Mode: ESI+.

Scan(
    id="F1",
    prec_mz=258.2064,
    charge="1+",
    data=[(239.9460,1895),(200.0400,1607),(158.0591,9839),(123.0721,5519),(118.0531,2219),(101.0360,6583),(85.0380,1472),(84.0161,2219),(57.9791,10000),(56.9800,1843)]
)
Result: Ion formula probably C14H28NO3+. Much of the strong signal is not assigned to this ion. Eluted at 7.4 min.

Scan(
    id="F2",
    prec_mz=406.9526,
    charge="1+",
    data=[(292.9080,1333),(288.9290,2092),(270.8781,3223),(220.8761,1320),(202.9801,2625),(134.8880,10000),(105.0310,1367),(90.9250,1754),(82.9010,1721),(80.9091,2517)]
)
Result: Reads as inorganic or metal-containing ion. Eluted at 7.5 min.

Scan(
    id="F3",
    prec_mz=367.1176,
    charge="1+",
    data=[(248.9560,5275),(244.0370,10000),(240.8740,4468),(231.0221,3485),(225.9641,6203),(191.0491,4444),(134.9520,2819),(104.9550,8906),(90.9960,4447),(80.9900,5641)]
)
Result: Ion formula probably C21H19O6+. Much of the strong signal is not assigned to this ion. Eluted at 7.5 min.

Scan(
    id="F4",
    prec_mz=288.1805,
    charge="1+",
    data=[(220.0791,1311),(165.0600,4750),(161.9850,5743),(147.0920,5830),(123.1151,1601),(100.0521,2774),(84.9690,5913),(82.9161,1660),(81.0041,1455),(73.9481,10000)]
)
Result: Formula: undetermined. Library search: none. Eluted at 7.4 min.

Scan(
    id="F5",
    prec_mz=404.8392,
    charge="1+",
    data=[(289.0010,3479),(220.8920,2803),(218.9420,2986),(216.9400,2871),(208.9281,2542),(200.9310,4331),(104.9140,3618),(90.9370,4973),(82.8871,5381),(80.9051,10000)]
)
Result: Reads as inorganic or metal-containing ion. Eluted at 7.4 min.

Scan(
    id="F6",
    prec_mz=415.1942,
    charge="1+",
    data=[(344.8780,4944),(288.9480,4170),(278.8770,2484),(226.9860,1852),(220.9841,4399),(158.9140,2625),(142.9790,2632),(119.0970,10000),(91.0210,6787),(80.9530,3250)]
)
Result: Ion formula probably C18H32NaO9+. This ion alone may not settle the call. Much of the strong signal is not assigned to this ion. Eluted at 7.4 min.

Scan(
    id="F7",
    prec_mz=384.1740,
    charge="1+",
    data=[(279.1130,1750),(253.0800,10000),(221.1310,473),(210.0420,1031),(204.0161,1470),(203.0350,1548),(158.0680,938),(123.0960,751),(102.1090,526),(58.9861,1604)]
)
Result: Ion formula probably C21H26N3O2S+. Eluted at 7.4 min.

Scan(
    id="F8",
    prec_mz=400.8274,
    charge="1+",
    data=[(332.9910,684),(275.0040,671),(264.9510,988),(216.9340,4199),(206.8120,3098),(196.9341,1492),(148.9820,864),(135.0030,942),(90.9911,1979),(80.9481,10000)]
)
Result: Reads as inorganic or metal-containing ion. Eluted at 7.5 min.

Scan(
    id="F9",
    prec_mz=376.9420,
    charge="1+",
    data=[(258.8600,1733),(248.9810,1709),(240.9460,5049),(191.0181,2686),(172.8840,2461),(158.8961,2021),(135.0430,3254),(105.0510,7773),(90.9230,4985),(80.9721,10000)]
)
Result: Reads as inorganic or metal-containing ion. Eluted at 7.5 min.

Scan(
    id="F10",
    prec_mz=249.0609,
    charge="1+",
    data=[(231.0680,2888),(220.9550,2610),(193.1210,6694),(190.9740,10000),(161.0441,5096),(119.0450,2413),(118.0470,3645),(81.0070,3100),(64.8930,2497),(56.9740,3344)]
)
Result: Formula: undetermined. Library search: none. Eluted at 7.5 min.

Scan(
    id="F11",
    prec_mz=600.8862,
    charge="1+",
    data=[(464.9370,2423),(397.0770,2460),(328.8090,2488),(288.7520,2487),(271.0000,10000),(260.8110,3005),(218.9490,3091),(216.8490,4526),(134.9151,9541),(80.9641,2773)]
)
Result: Reads as inorganic or metal-containing ion. Eluted at 7.4 min.

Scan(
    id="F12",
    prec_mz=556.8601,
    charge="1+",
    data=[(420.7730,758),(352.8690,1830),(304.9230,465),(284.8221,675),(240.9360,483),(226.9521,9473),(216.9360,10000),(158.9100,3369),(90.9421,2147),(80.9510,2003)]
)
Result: Reads as inorganic or metal-containing ion. Eluted at 7.5 min.

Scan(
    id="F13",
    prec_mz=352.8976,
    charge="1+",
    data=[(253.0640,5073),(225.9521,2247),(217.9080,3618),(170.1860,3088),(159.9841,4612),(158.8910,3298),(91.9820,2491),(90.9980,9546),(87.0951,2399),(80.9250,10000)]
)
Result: Reads as inorganic or metal-containing ion. This scan alone may not settle the call. Eluted at 7.4 min.

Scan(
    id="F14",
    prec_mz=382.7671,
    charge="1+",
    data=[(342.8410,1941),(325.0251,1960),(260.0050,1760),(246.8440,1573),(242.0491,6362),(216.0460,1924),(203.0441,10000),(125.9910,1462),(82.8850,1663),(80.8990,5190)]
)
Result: Reads as inorganic or metal-containing ion. Eluted at 7.5 min.

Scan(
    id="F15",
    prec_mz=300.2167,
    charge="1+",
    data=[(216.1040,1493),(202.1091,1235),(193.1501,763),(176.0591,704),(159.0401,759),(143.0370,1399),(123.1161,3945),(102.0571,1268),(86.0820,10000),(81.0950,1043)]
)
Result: Composition C16H30NO4+; not identified further. This scan alone may not settle the call. Eluted at 7.4 min.

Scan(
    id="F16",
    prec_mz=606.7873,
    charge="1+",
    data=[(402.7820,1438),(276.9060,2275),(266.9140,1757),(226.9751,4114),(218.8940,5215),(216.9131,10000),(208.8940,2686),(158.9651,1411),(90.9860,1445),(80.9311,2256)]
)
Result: Reads as inorganic or metal-containing ion. Eluted at 7.4 min.

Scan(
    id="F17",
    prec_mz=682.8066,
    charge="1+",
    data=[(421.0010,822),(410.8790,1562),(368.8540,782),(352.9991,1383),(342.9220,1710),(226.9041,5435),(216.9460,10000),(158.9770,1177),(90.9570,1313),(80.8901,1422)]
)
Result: Reads as inorganic or metal-containing ion. Eluted at 7.5 min.

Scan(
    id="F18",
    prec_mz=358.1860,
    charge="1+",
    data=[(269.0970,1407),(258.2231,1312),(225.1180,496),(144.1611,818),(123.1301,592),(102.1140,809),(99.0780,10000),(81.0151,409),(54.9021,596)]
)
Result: Composition C17H28NO7+; not identified further. This scan alone may not settle the call. Much of the strong signal is not assigned to this ion. Eluted at 7.4 min.

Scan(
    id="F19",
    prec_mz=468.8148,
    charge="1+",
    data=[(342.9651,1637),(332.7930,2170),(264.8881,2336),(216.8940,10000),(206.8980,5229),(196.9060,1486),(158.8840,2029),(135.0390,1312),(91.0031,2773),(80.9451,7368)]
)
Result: Reads as inorganic or metal-containing ion. Eluted at 7.4 min.

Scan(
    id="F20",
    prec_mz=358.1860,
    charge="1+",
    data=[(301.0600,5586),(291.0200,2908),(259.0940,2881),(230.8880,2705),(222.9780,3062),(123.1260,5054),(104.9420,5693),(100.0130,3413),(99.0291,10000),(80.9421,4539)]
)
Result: Composition C17H28NO7+; not identified further. This scan alone may not settle the call. Much of the strong signal is not assigned to this ion. Eluted at 7.5 min.

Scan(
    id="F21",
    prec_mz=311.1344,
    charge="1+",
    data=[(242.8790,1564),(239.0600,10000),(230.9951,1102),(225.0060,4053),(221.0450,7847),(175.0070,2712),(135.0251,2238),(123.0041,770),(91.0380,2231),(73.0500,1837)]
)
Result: Reads as siloxane background ion. This scan alone may not settle the call. Eluted at 7.4 min.

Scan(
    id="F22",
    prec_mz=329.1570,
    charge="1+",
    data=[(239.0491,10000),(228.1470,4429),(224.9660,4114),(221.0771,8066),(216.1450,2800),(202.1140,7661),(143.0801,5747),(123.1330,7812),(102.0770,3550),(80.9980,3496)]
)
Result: Formula: undetermined. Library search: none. Eluted at 7.4 min.

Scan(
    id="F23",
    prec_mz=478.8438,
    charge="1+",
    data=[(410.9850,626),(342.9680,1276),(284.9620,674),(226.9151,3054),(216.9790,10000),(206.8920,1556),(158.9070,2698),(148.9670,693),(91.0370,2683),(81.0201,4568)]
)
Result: Reads as inorganic or metal-containing ion. Eluted at 7.4 min.

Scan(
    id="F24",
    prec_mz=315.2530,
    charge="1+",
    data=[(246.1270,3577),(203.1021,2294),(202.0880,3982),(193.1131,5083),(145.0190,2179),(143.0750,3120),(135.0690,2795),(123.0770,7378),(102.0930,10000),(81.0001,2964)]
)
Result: Ion formula probably C18H35O4+. Much of the strong signal is not assigned to this ion. Eluted at 7.4 min.

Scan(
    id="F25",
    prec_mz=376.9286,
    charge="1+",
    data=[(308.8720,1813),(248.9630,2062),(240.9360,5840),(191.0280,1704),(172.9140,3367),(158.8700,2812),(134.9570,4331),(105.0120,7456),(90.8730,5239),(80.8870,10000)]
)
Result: Reads as inorganic or metal-containing ion. Eluted at 7.4 min.

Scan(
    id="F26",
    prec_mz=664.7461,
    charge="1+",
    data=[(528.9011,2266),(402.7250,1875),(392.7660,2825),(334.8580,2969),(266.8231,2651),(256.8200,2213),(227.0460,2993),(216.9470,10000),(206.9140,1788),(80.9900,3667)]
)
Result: Reads as inorganic or metal-containing ion. Eluted at 7.5 min.

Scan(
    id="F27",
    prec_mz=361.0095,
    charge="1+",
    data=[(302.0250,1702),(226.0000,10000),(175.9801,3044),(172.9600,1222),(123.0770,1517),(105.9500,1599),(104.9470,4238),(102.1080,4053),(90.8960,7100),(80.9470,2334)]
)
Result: Reads as inorganic or metal-containing ion. This scan alone may not settle the call. Eluted at 7.4 min.

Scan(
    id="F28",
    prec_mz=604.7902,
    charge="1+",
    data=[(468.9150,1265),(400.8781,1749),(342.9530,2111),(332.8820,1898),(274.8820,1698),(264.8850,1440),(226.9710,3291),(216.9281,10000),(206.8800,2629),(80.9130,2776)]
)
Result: Reads as inorganic or metal-containing ion. Eluted at 7.4 min.

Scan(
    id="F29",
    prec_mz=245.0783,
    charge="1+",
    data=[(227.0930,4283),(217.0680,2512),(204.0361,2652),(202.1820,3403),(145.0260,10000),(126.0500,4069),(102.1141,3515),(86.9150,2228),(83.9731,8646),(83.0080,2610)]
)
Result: Ion formula probably C12H14NaO4+. Eluted at 7.5 min.

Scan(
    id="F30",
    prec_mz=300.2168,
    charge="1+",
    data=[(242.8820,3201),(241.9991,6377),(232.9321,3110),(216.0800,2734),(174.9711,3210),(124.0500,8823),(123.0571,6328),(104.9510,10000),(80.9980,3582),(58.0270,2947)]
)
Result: Composition C16H30NO4+; not identified further. This scan alone may not settle the call. Much of the strong signal is not assigned to this ion. Eluted at 7.5 min.

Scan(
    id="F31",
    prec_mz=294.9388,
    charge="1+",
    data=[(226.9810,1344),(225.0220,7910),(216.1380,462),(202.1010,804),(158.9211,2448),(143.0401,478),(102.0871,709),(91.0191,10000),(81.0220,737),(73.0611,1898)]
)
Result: Reads as salt cluster ion (C4O4F6Na3+). This scan alone may not settle the call. Eluted at 7.4 min.

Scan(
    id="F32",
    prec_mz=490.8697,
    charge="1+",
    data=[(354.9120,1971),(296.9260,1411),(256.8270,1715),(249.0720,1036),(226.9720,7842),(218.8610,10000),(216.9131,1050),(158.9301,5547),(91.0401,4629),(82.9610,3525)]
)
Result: Reads as inorganic or metal-containing ion. Eluted at 7.5 min.

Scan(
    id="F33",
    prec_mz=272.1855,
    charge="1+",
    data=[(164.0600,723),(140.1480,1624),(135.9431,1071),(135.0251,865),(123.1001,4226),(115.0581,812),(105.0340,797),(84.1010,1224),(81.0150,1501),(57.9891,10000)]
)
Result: Composition C14H26NO4+; not identified further. This scan alone may not settle the call. Much of the strong signal is not assigned to this ion. Eluted at 7.4 min.

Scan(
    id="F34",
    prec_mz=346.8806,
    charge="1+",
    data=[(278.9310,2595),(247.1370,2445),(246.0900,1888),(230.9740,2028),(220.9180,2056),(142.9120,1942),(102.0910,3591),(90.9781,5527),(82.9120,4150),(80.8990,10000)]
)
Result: Reads as inorganic or metal-containing ion. This scan alone may not settle the call. Eluted at 7.4 min.

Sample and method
Source: Homo sapiens
Instrument: Orbitrap Eclipse
Method: MS/MS in quadrupole linear ion trap
Material: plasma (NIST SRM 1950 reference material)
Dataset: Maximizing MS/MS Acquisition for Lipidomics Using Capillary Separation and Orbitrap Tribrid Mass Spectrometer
